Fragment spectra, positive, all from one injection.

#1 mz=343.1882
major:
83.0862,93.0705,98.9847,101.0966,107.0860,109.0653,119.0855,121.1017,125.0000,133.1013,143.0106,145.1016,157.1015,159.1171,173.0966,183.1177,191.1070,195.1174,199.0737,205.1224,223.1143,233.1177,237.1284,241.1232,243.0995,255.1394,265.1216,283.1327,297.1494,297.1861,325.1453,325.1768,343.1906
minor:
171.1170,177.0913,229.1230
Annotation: Tentatively bis(2-butoxyethyl) 2-hydroxyethyl phosphate, CCCCOCCOP(=O)(OCCO)OCCOCCCC or a related isomer (C14H31O7P, [M+H]+). Estimated probability 0.51. Observed at 8.2 min.
Possible structures for C14H31O7P [M+H]+ (probability): bis(2-butoxyethyl) 2-hydroxyethyl phosphate, CCCCOCCOP(=O)(OCCO)OCCOCCCC (23%) | not listed (77%)
Peak formulas, by exact mass: 83.0862: C6H11+ | 93.0705: C7H9+ | 98.9847: H4O4P+ | 101.0966: C6H13O+ | 107.0860: C8H11+ | 109.0653: C7H9O+ | 119.0855: C9H11+ | 121.1017: C9H13+ | 125.0000: C2H6O4P+ | 133.1013: C10H13+ | 143.0106: C2H8O5P+ | 145.1016: C11H13+ | 157.1015: C12H13+ | 159.1171: C12H15+ | 171.1170: C13H15+ | 173.0966: C12H13O+ | 177.0913: C11H13O2+ | 183.1177: C14H15+ | 191.1070: C12H15O2+ | 199.0737: C6H16O5P+ | 205.1224: C13H17O2+ | 243.0995: C8H20O6P+ | 265.1216: C11H22O5P+ (loss of C3H10O2) | 343.1906: C14H32O7P+ (precursor)

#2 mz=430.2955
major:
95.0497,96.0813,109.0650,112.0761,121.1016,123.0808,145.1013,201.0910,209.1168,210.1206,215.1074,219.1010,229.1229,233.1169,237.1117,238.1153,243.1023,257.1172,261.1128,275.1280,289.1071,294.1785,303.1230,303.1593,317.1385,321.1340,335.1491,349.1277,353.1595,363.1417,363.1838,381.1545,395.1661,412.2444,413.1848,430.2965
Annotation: Tentative composition C26H40NO4+. Observed at 8.2 min.

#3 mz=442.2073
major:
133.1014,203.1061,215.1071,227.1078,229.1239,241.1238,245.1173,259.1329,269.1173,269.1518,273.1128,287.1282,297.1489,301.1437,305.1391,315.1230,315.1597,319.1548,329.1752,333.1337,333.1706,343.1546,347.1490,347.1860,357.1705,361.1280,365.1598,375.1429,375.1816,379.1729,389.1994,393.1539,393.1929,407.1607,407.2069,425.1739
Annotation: Ion C21H32NO9+, likely [M+NH4]+ of C21H28O9; structure open. Estimated probability 0.98. Observed at 8.2 min.
Peak formulas, by exact mass: 133.1014: C10H13+ | 215.1071: C14H15O2+ | 227.1078: C15H15O2+ | 229.1239: C15H17O2+ | 241.1238: C16H17O2+ | 245.1173: C15H17O3+ | 259.1329: C16H19O3+ | 297.1489: C19H21O3+ | 301.1437: C18H21O4+ | 305.1391: C17H21O5+ | 315.1230: C18H19O5+ | 315.1597: C19H23O4+ | 319.1548: C18H23O5+ | 329.1752: C20H25O4+ | 333.1337: C18H21O6+ | 333.1706: C19H25O5+ | 343.1546: C20H23O5+ (loss of CH9NO4) | 347.1490: C19H23O6+ (loss of C2H9NO3) | 347.1860: C20H27O5+ (loss of CH5NO4) | 361.1280: C19H21O7+ (loss of C2H11NO2) | 365.1598: C19H25O7+ (loss of C2H7NO2)

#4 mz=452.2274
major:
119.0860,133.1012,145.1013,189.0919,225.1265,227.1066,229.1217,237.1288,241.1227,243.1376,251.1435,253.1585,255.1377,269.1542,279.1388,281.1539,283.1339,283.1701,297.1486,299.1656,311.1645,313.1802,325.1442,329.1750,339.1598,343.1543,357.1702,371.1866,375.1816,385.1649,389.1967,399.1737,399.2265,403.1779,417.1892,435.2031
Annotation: Ion formula C23H34NO8+; adduct and structure open. Estimated probability 0.99. Observed at 8.2 min.
Peak formulas, by exact mass: 119.0860: C9H11+ | 133.1012: C10H13+ | 145.1013: C11H13+ | 189.0919: C12H13O2+ | 227.1066: C15H15O2+ | 237.1288: C17H17O+ | 241.1227: C16H17O2+ | 253.1585: C18H21O+ | 269.1542: C18H21O2+ | 283.1701: C19H23O2+ | 299.1656: C19H23O3+ | 311.1645: C20H23O3+ | 313.1802: C20H25O3+ | 325.1442: C20H21O4+ | 329.1750: C20H25O4+ | 339.1598: C21H23O4+ | 343.1543: C20H23O5+ | 357.1702: C21H25O5+ (loss of C2H9NO3) | 371.1866: C22H27O5+ (loss of CH7NO3) | 375.1816: C21H27O6+ (loss of C2H7NO2) | 385.1649: C22H25O6+ (loss of CH9NO2) | 389.1967: C22H29O6+ (loss of CH5NO2) | 399.2265: C20H33NO7+• | 403.1779: C22H27O7+ (loss of CH7NO) | 435.2031: C23H31O8+ (loss of NH3)

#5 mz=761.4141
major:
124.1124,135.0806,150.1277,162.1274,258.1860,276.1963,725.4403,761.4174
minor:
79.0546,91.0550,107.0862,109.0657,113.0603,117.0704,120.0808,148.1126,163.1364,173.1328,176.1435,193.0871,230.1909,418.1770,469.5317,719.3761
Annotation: Precursor loses HCl to 725.4403. Small ions: 150.1277 C10H16N+, 135.0806 C9H11O+, 124.1124 C8H14N+, 113.0603 C6H9O2+, 109.0657 C7H9O+, 107.0862 C8H11+, 91.0550 C7H7+. Observed at 8.3 min.

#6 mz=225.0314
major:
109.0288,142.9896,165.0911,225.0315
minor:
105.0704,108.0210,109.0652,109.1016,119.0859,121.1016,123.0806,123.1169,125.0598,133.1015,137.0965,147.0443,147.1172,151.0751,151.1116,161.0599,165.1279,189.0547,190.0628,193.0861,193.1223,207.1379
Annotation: Ion C11H10ClO3+, likely [M+H]+ of C11H9ClO3; structure open. Estimated probability 0.94. Observed at 8.4 min.
Peak formulas, by exact mass: 109.0288: C6H5O2+ | 109.0652: C7H9O+ | 142.9896: C6H4ClO2+ (loss of C5H6O) | 161.0599: C10H9O2+ (loss of CHClO) | 189.0547: C11H9O3+ (loss of HCl) | 190.0628: C11H10O3+• | 225.0315: C11H10ClO3+ (precursor)

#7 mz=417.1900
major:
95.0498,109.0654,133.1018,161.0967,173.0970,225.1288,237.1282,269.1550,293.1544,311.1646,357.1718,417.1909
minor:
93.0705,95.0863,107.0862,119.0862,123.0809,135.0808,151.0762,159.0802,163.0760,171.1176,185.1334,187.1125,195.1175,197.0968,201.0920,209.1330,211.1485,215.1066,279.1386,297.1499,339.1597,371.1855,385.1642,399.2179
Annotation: Tentative composition C23H29O7+. Estimated probability 0.57. Observed at 8.6 min.
Peak formulas, by exact mass: 93.0705: C7H9+ | 95.0498: C6H7O+ | 95.0863: C7H11+ | 107.0862: C8H11+ | 109.0654: C7H9O+ | 119.0862: C9H11+ | 123.0809: C8H11O+ | 133.1018: C10H13+ | 135.0808: C9H11O+ | 151.0762: C9H11O2+ | 159.0802: C11H11O+ | 161.0967: C11H13O+ | 163.0760: C10H11O2+ | 171.1176: C13H15+ | 173.0970: C12H13O+ | 185.1334: C14H17+ | 187.1125: C13H15O+ | 195.1175: C15H15+ | 197.0968: C14H13O+ | 201.0920: C13H13O2+ | 209.1330: C16H17+ | 211.1485: C16H19+ | 215.1066: C14H15O2+ | 225.1288: C16H17O+ | 237.1282: C17H17O+ | 269.1550: C18H21O2+ | 279.1386: C19H19O2+ | 293.1544: C20H21O2+ | 297.1499: C19H21O3+ | 311.1646: C20H23O3+ | 339.1597: C21H23O4+ (loss of C2H6O3) | 357.1718: C21H25O5+ (loss of C2H4O2) | 371.1855: C22H27O5+ (loss of CH2O2) | 417.1909: C23H29O7+ (precursor)

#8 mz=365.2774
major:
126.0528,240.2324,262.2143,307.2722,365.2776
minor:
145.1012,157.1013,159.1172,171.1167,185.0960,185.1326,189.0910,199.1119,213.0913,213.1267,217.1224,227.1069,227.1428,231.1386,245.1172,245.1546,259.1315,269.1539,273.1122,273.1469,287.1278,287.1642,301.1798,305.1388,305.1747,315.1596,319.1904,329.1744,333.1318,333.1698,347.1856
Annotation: Tentatively Lauramidopropyl betaine, CCCCCCCCCCCC(=O)NCCC[N+](C)(C)CC(=O)[O-] or a related isomer (C19H38N2O3, [M+Na]+). This scan alone may not settle the call. Estimated probability 0.58. Observed at 8.6 min.
Possible structures for C19H38N2O3 [M+Na]+ (probability): Lauramidopropyl betaine, CCCCCCCCCCCC(=O)NCCC[N+](C)(C)CC(=O)[O-] (58%) | not listed (42%)
Peak formulas, by exact mass: 126.0528: C4H9NNaO2+ | 145.1012: C11H13+ | 157.1013: C12H13+ | 159.1172: C12H15+ | 171.1167: C13H15+ | 185.1326: C14H17+ | 240.2324: C15H30NO+ | 262.2143: C15H29NNaO+ | 307.2722: C17H36N2NaO+ (loss of C2H2O2) | 365.2776: C19H38N2NaO3+ (precursor)

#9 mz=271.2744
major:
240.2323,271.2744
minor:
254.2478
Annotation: Tentatively N-[3-(methylamino)propyl]dodecanamide, CCCCCCCCCCCC(=O)NCCCNC or a related isomer (C16H34N2O, [M+H]+). Estimated probability 0.66. Observed at 8.6 min.
Possible structures for C16H34N2O [M+H]+ (probability): N-[3-(methylamino)propyl]dodecanamide, CCCCCCCCCCCC(=O)NCCCNC (66%) | not listed (34%)
Peak formulas, by exact mass: 240.2323: C15H30NO+ (loss of CH5N) | 254.2478: C16H32NO+ (loss of NH3) | 271.2744: C16H35N2O+ (precursor)

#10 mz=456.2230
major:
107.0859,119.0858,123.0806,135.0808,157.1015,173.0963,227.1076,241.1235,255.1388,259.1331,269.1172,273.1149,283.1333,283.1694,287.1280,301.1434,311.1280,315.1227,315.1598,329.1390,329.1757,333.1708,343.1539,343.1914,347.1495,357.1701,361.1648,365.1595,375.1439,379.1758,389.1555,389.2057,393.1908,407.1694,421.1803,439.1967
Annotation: Ion formula C22H34NO9+; adduct and structure open. Estimated probability 1.00. Observed at 8.6 min.
Peak formulas, by exact mass: 107.0859: C8H11+ | 119.0858: C9H11+ | 123.0806: C8H11O+ | 135.0808: C9H11O+ | 157.1015: C12H13+ | 173.0963: C12H13O+ | 227.1076: C15H15O2+ | 241.1235: C16H17O2+ | 259.1331: C16H19O3+ | 283.1694: C19H23O2+ | 311.1280: C19H19O4+ | 315.1598: C19H23O4+ | 329.1390: C19H21O5+ | 329.1757: C20H25O4+ | 333.1708: C19H25O5+ | 343.1539: C20H23O5+ | 343.1914: C21H27O4+ | 347.1495: C19H23O6+ | 357.1701: C21H25O5+ (loss of CH9NO4) | 361.1648: C20H25O6+ (loss of C2H9NO3) | 365.1595: C19H25O7+ (loss of C3H9NO2) | 375.1439: C20H23O7+ (loss of C2H11NO2) | 379.1758: C20H27O7+ (loss of C2H7NO2) | 389.2057: C18H31NO8+• | 393.1908: C21H29O7+ (loss of CH5NO2) | 439.1967: C22H31O9+ (loss of NH3)

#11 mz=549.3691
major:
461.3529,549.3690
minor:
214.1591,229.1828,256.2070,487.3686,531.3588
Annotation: Candidate ion formulas, none certain: C34H49N2O4+ 0.84. Assuming C34H49N2O4+: peaks explained: 531.3588 C34H47N2O3+, 487.3686 C33H47N2O+, 461.3529 C31H45N2O+, 256.2070 C18H26N+, 214.1591 C15H20N+. Observed at 8.6 min.

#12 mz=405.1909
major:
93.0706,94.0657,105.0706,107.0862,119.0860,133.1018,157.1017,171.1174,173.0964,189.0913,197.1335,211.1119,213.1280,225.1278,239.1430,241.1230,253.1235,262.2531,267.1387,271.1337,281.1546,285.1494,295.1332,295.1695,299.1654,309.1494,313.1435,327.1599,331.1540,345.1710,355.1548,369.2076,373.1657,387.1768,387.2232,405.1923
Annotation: Ion formula C22H29O7+; adduct and structure open. Estimated probability 1.00. Observed at 8.6 min.
Peak formulas, by exact mass: 93.0706: C7H9+ | 105.0706: C8H9+ | 107.0862: C8H11+ | 119.0860: C9H11+ | 133.1018: C10H13+ | 157.1017: C12H13+ | 171.1174: C13H15+ | 173.0964: C12H13O+ | 189.0913: C12H13O2+ | 197.1335: C15H17+ | 211.1119: C15H15O+ | 213.1280: C15H17O+ | 225.1278: C16H17O+ | 239.1430: C17H19O+ | 241.1230: C16H17O2+ | 253.1235: C17H17O2+ | 267.1387: C18H19O2+ | 271.1337: C17H19O3+ | 281.1546: C19H21O2+ | 285.1494: C18H21O3+ | 295.1332: C19H19O3+ | 295.1695: C20H23O2+ | 299.1654: C19H23O3+ | 309.1494: C20H21O3+ (loss of C2H8O4) | 313.1435: C19H21O4+ (loss of C3H8O3) | 327.1599: C20H23O4+ (loss of C2H6O3) | 331.1540: C19H23O5+ (loss of C3H6O2) | 345.1710: C20H25O5+ (loss of C2H4O2) | 355.1548: C21H23O5+ (loss of CH6O2) | 373.1657: C21H25O6+ (loss of CH4O) | 405.1923: C22H29O7+ (precursor)

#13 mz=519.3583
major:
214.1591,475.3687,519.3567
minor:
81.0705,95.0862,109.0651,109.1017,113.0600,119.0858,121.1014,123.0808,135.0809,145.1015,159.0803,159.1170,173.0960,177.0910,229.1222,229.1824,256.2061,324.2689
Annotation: Tentative composition C33H47N2O3+. Estimated probability 0.86. Observed at 8.8 min.
Peak formulas, by exact mass: 109.0651: C7H9O+ | 109.1017: C8H13+ | 121.1014: C9H13+ | 123.0808: C8H11O+ | 135.0809: C9H11O+ | 145.1015: C11H13+ | 173.0960: C12H13O+ | 214.1591: C15H20N+ | 229.1824: C16H23N+• | 256.2061: C18H26N+ | 324.2689: C23H34N+ | 475.3687: C32H47N2O+ (loss of CO2) | 519.3567: C33H47N2O3+ (precursor)

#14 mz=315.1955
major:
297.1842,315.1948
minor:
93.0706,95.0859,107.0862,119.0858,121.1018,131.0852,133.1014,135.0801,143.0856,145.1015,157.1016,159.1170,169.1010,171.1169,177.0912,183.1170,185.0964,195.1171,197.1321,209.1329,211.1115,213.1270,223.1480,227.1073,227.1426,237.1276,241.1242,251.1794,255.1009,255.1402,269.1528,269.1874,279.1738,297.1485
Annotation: Ion formula C20H27O3+; adduct and structure open. Estimated probability 1.00. Observed at 8.8 min.
Peak formulas, by exact mass: 93.0706: C7H9+ | 95.0859: C7H11+ | 107.0862: C8H11+ | 119.0858: C9H11+ | 121.1018: C9H13+ | 131.0852: C10H11+ | 133.1014: C10H13+ | 135.0801: C9H11O+ | 143.0856: C11H11+ | 145.1015: C11H13+ | 157.1016: C12H13+ | 159.1170: C12H15+ | 169.1010: C13H13+ | 171.1169: C13H15+ | 177.0912: C11H13O2+ | 183.1170: C14H15+ | 185.0964: C13H13O+ | 195.1171: C15H15+ | 209.1329: C16H17+ | 211.1115: C15H15O+ | 223.1480: C17H19+ (loss of C3H8O3) | 227.1073: C15H15O2+ (loss of C5H12O) | 237.1276: C17H17O+ (loss of C3H10O2) | 251.1794: C19H23+ (loss of CH2O2 + H2O) | 315.1948: C20H27O3+ (precursor)

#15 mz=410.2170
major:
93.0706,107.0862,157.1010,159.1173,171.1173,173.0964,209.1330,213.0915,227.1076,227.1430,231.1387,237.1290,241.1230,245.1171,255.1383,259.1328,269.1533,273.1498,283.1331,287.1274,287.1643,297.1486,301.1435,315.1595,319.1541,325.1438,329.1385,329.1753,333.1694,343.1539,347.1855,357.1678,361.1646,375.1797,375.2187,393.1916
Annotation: Ion C21H32NO7+, likely [M+NH4]+ of C21H28O7; structure open. Estimated probability 0.95. Observed at 8.8 min.
Peak formulas, by exact mass: 93.0706: C7H9+ | 107.0862: C8H11+ | 157.1010: C12H13+ | 159.1173: C12H15+ | 171.1173: C13H15+ | 173.0964: C12H13O+ | 209.1330: C16H17+ | 213.0915: C14H13O2+ | 227.1430: C16H19O+ | 231.1387: C15H19O2+ | 245.1171: C15H17O3+ | 259.1328: C16H19O3+ | 273.1498: C17H21O3+ | 283.1331: C18H19O3+ | 287.1643: C18H23O3+ | 297.1486: C19H21O3+ | 301.1435: C18H21O4+ | 315.1595: C19H23O4+ (loss of C2H9NO3) | 319.1541: C18H23O5+ (loss of C3H9NO2) | 325.1438: C20H21O4+ (loss of CH11NO3) | 329.1385: C19H21O5+ (loss of C2H11NO2) | 329.1753: C20H25O4+ (loss of CH7NO3) | 343.1539: C20H23O5+ (loss of CH9NO2) | 347.1855: C20H27O5+ (loss of CH5NO2) | 361.1646: C20H25O6+ (loss of CH7NO) | 393.1916: C21H29O7+ (loss of NH3)

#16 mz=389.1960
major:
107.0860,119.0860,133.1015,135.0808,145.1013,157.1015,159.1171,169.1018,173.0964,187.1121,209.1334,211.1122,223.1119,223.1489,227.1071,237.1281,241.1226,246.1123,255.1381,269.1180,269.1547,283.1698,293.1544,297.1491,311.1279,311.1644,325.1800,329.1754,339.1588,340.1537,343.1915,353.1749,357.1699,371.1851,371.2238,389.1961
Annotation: Likely Quassin, COC1=CC(C)C2CC3OC(=O)CC4C(C)=C(OC)C(=O)C(C2(C)C1=O)C34C or a close isomer (C22H28O6, [M+H]+). Estimated probability 0.80. Observed at 9.0 min.
Possible structures for C22H28O6 [M+H]+ (probability): Quassin, COC1=CC(C)C2CC3OC(=O)CC4C(C)=C(OC)C(=O)C(C2(C)C1=O)C34C (44%) | COC1=CC(C)C2CC3OC(=O)C=C4C(C)C5OCOC5C(C43C)C2(C)C1=O (12%) | not listed (44%)
Peak formulas, by exact mass: 107.0860: C8H11+ | 119.0860: C9H11+ | 133.1015: C10H13+ | 135.0808: C9H11O+ | 145.1013: C11H13+ | 157.1015: C12H13+ | 159.1171: C12H15+ | 169.1018: C13H13+ | 173.0964: C12H13O+ | 187.1121: C13H15O+ | 209.1334: C16H17+ | 211.1122: C15H15O+ | 223.1119: C16H15O+ | 223.1489: C17H19+ | 227.1071: C15H15O2+ | 237.1281: C17H17O+ | 241.1226: C16H17O2+ | 255.1381: C17H19O2+ | 269.1180: C17H17O3+ | 269.1547: C18H21O2+ | 283.1698: C19H23O2+ | 293.1544: C20H21O2+ (loss of C2H8O4) | 297.1491: C19H21O3+ (loss of C3H8O3) | 311.1279: C19H19O4+ (loss of C3H10O2) | 311.1644: C20H23O3+ (loss of C2H6O3) | 325.1800: C21H25O3+ (loss of CH2O2 + H2O) | 329.1754: C20H25O4+ (loss of C2H4O2) | 343.1915: C21H27O4+ (loss of CH2O2) | 353.1749: C22H25O4+ (loss of 2 H2O) | 357.1699: C21H25O5+ (loss of CH4O) | 371.1851: C22H27O5+ (loss of H2O) | 389.1961: C22H29O6+ (precursor)

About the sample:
Source given for the study: environmental samples
MS platform: Q Exactive
Preparation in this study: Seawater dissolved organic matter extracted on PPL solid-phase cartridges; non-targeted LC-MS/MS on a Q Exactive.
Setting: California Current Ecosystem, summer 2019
Extract: PPL solid-phase extraction
Material: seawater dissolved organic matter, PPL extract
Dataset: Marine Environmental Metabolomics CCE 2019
